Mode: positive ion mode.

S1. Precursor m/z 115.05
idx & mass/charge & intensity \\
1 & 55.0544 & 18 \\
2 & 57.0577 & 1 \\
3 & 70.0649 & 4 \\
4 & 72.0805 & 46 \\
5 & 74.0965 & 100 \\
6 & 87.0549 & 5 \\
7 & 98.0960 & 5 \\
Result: No confident match or formula. It comes off at 727 s.

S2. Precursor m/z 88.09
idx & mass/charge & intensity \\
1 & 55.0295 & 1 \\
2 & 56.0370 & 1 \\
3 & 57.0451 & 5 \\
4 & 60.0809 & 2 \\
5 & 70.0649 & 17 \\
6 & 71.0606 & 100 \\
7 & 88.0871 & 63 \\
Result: No confident match or formula. It comes off at 727 s.

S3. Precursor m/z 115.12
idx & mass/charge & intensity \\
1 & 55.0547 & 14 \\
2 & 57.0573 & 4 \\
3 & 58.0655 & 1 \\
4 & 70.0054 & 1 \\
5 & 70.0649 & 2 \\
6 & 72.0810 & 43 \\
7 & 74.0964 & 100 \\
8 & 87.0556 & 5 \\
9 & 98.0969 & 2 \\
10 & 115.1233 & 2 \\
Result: Not annotated. It comes off at 728 s.

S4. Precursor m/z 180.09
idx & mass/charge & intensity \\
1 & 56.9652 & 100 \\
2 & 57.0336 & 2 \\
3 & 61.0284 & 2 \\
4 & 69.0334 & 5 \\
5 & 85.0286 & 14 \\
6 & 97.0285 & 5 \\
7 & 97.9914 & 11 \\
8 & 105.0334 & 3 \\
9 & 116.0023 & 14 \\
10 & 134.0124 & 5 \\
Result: Unassigned. It comes off at 729 s.

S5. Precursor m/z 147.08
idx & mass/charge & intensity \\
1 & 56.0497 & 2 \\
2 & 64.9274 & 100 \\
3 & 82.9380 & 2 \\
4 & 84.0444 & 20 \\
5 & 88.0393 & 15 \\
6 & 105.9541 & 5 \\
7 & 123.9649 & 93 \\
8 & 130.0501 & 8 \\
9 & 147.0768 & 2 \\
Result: No annotation. It comes off at 729 s.

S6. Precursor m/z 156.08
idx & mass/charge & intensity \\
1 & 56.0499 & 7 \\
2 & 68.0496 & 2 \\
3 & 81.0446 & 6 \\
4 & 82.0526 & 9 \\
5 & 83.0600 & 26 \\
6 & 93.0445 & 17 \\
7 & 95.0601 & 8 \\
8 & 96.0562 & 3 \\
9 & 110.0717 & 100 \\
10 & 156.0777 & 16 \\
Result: By mass alone: 56.0499 C3H6N+. It comes off at 730 s.

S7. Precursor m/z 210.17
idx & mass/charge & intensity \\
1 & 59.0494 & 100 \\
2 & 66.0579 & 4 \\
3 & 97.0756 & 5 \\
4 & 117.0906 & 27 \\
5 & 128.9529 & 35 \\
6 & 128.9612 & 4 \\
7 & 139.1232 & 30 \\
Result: By mass alone: 139.1232 C8H15N2+. It comes off at 730 s.

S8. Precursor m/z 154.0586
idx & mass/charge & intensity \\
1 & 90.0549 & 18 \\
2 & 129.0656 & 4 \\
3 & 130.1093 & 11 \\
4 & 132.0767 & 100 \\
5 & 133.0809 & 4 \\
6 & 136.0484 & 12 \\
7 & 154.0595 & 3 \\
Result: By mass alone: 90.0549 C3H8NO2+. It comes off at 731 s.

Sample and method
Organism or sample type: Homo sapiens
MS platform: Q Exactive
Run details: extract: chloroform/methanol/water (1:3:1); material: urine; clinical group: resistant hypertension patients; method: pHILIC, Q Exactive, positive mode MS/MS; smoking: NonSmoker
Data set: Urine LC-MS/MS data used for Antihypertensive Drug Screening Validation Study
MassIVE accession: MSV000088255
